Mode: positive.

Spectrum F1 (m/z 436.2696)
436.2691 ... 100 "C24H38NO6+ precursor"; 290.2110 ... 76 "C18H28NO2+"; 418.2580 ... 7 "C24H36NO5+ (H2O lost)"; 291.2146 ... 7; 262.2162 ... 3; 272.2032 ... 3; 151.1227 ... 2
Call: Likely formula C24H37NO6 ([M+H]+, ion C24H38NO6+). (p = 0.76). It comes off at 4.0 min.

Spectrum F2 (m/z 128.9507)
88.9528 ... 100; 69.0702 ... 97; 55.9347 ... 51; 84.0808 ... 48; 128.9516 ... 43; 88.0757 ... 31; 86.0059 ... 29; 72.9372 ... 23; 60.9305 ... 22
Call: Reads as iron adduct ion (FeC2H3NO2+). A better scan would help confirm this. (p = 0.95). It comes off at 3.9 min.

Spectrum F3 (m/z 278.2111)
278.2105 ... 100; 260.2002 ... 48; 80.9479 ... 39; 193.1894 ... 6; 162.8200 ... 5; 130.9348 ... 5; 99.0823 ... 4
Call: Ion formula C17H28NO2+; adduct and structure open. It comes off at 3.8 min.

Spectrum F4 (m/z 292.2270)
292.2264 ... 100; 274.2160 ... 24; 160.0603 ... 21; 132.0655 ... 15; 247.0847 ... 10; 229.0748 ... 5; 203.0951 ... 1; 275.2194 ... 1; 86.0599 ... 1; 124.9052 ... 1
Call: Best ion formula, uncertain: C18H30NO2+. It comes off at 3.9 min.

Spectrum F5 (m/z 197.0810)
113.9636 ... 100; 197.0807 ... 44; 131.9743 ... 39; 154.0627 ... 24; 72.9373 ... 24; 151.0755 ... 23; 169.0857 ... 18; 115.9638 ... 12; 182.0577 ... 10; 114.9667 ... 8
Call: Likely formula C10H12O4 ([M+H]+, ion C10H13O4+). Some main peaks are unassigned, so the spectrum may be mixed. It comes off at 4.0 min.

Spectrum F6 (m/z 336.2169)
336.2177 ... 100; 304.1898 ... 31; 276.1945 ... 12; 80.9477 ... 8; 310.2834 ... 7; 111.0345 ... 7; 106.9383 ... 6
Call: Ion formula C19H30NO4+; adduct and structure open. A better scan would help confirm this. It comes off at 3.8 min.

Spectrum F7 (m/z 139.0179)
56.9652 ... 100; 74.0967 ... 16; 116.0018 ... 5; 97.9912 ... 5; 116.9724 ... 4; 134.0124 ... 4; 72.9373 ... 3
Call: Reads as inorganic or metal-containing ion. (p = 0.80). It comes off at 4.1 min.

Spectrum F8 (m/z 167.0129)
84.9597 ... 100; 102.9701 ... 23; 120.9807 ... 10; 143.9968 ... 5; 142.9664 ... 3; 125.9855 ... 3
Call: Reads as inorganic or metal-containing ion. (p = 0.80). It comes off at 3.8 min.

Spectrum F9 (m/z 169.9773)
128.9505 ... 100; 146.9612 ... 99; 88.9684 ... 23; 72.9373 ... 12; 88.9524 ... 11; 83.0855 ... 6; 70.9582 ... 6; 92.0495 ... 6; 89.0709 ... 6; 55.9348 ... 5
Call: Reads as inorganic or metal-containing ion. (p = 0.80). It comes off at 3.8 min.

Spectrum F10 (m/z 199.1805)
199.1803 ... 100 "C11H23N2O+ precursor"; 74.0966 ... 80 "C4H12N+"; 91.0542 ... 32 "C7H7+"; 100.0758 ... 23 "C5H10NO+ (C6H13N lost)"; 128.1430 ... 10 "C8H18N+ (C3H5NO lost)"; 117.9594 ... 8; 173.9024 ... 6; 183.7825 ... 6; 58.9274 ... 5
Call: Likely formula C11H22N2O ([M+H]+, ion C11H23N2O+). Likely class: Organic carbonic acids and derivatives. (p = 0.88). It comes off at 3.7 min.
Structure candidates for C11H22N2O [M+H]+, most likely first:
  0.20 3-cyclohexyl-1,1-diethylurea, CCN(CC)C(=O)NC1CCCCC1
  0.80 something else

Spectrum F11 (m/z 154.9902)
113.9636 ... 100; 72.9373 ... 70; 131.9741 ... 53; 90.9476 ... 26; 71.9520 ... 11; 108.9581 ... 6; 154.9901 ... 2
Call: Reads as inorganic or metal-containing ion. (p = 0.80). It comes off at 3.8 min.

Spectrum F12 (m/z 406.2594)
406.2584 ... 100 "C23H36NO5+ precursor"; 260.2004 ... 56 "C17H26NO+"; 270.7654 ... 6; 253.1916 ... 5
Call: Best ion formula, uncertain: C23H36NO5+. A better scan would help confirm this. (p = 0.75). It comes off at 4.0 min.

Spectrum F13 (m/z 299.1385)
299.1383 ... 100 "C17H19N2O3+ precursor"; 271.1439 ... 26 "C16H19N2O2+ (CO lost)"; 212.1305 ... 8 "C14H16N2+•"; 254.1171 ... 5 "C16H16NO2+ (CH3NO lost)"; 284.1158 ... 5 "C16H16N2O3+•"; 225.1026 ... 4 "C14H13N2O+ (C3H6O2 lost)"; 211.1233 ... 3 "C14H15N2+ (C3H4O3 lost)"; 215.9009 ... 2; 239.1183 ... 2 "C15H15N2O+ (C2H4O2 lost)"; 242.0579 ... 2
Call: Likely formula C17H18N2O3 ([M+H]+, ion C17H19N2O3+). A better scan would help confirm this. (p = 0.71). It comes off at 4.0 min.

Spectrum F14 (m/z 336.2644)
336.2642 ... 100 "C19H34N3O2+ precursor"; 69.0449 ... 47 "C3H5N2+"; 50.0650 ... 5
Call: Likely formula C19H33N3O2 ([M+H]+, ion C19H34N3O2+). A better scan would help confirm this. (p = 0.72). It comes off at 3.7 min.

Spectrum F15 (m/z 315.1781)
315.1772 ... 100 "C14H28NaO6+ precursor"; 129.0539 ... 4 "C6H9O3+"; 69.0340 ... 4 "C4H5O+"; 108.9940 ... 3
Call: Best ion formula, uncertain: C14H28NaO6+. (p = 0.51). It comes off at 3.7 min.

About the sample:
Source: Homo sapiens
Acquired on: Q Exactive
Time: Visit2
Method: C18 positive mode Q Exactive
Sampling clock time: 23:15
Extract: methanol-water (4:1)
Clinical group: sleep deprivation
Material: blood plasma
Study: ONR Primary - Human-Plasma
Keywords: GNPS, metabolomics, sleep, humans
